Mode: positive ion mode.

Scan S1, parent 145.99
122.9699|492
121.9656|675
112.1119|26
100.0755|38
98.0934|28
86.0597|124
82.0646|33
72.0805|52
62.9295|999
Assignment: Likely inorganic or metal-containing ion. (p = 0.80). It comes off at 14.5 min.

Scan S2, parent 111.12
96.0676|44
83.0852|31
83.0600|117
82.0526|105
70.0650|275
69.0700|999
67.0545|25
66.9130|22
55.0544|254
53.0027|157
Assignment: No formula scored well. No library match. It comes off at 14.5 min.

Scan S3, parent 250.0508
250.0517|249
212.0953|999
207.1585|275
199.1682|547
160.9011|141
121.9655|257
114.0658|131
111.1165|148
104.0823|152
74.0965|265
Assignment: Small ions: 104.0823 C3H10N3O+. No formula scored well. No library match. It comes off at 14.5 min.

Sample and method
Organism: Homo sapiens
Acquired on: Q Exactive
Preparation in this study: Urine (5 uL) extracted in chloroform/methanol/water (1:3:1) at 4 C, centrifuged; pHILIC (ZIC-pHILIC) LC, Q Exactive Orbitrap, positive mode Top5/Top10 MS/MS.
Smoking: NonSmoker
Clinical group: resistant hypertension patients
Material: urine
Method: pHILIC, Q Exactive, positive mode MS/MS
Extract: chloroform/methanol/water (1:3:1)
Data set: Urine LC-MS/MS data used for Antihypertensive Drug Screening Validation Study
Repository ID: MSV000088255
